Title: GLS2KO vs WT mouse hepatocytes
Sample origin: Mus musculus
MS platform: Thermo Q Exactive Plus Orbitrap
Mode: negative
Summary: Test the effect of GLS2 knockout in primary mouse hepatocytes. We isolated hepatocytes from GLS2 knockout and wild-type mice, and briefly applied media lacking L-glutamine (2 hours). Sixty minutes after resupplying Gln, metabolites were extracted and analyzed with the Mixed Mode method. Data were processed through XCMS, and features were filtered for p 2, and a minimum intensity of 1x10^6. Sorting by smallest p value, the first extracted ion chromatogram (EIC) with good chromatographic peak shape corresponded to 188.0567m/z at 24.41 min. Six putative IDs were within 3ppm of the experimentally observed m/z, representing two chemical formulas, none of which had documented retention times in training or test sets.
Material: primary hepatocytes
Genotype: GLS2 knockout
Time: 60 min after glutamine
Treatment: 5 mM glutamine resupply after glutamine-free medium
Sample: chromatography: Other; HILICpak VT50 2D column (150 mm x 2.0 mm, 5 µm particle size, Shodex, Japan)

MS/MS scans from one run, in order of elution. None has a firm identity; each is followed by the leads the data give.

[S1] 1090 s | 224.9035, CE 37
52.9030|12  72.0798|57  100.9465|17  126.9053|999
Likely inorganic or metal-containing ion. (p = 0.65)

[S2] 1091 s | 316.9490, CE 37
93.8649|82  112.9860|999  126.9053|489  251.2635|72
Likely inorganic or metal-containing ion. (p = 0.65)

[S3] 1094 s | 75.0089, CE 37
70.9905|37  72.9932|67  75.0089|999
The ion is C2H3O3-. May be an in-source fragment.

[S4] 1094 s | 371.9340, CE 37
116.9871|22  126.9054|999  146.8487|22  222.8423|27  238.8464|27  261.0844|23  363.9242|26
Likely inorganic or metal-containing ion. (p = 0.65)

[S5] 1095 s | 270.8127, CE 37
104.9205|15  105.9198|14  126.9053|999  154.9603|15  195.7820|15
Likely inorganic or metal-containing ion. (p = 0.65)

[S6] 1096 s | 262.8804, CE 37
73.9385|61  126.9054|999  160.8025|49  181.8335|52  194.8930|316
Likely inorganic or metal-containing ion. (p = 0.65)

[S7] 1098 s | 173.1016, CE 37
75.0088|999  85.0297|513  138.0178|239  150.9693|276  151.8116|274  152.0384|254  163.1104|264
C8H14NO3-; most likely C8H15NO3 as [M-H]-. No structure assigned. What was isolated is the M+1 isotope of that ion. (p = 0.91)

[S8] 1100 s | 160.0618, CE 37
59.0139|999 [C2H3O2- loss of C4H7NO2]  61.9885|69  72.3574|126  74.0250|323 [C2H4NO2- loss of C4H6O2]  121.2452|54  149.2131|60  151.5707|62
The ion is C6H10NO4-. (p = 1.00)

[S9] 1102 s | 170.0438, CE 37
54.1585|65  56.0546|62  61.4431|59  102.0562|999 [C4H8NO2- loss of CHNaO2]
Best ion formula, uncertain: C5H9NNaO4-. Another ion of the same compound would help confirm this. (p = 0.83)

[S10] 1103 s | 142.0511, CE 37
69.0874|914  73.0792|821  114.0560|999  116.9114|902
C6H8NO3-; most likely C6H9NO3 as [M-H]-. No structure assigned. Some main peaks are unassigned, so the spectrum may be mixed.

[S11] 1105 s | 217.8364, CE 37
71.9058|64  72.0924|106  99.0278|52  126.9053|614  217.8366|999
Likely inorganic or metal-containing ion. (p = 0.65)

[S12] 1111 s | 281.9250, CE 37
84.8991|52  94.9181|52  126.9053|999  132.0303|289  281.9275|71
Likely inorganic or metal-containing ion. (p = 0.65)

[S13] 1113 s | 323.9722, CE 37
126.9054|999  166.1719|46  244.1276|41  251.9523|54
Likely inorganic or metal-containing ion. (p = 0.65)

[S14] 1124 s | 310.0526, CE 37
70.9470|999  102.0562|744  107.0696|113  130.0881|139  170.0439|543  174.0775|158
Formula: undetermined. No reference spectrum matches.

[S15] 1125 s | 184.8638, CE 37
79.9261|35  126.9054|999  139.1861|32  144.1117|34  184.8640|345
Likely inorganic or metal-containing ion. (p = 0.65)

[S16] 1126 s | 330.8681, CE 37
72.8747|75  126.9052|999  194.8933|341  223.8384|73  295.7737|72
Likely inorganic or metal-containing ion. (p = 0.65)

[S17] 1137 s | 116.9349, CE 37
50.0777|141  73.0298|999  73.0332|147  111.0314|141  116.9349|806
Best ion formula, uncertain: C3H2Br-. Some main peaks are unassigned, so the spectrum may be mixed. The spectrum may be mixed.

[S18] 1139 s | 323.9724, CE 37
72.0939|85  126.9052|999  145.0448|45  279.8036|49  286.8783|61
Likely inorganic or metal-containing ion. (p = 0.65)

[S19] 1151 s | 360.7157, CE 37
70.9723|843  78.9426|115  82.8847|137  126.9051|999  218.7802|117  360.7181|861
Likely inorganic or metal-containing ion. (p = 0.65)

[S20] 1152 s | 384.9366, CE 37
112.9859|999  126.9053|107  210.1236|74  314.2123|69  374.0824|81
Likely inorganic or metal-containing ion. (p = 0.65)

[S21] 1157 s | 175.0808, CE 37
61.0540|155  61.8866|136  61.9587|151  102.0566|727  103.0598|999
The ion is C7H12NO4-. What was isolated is the M+1 isotope of that ion.

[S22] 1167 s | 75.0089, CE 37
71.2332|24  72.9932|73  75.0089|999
The ion is C2H3O3-. May be an in-source fragment.
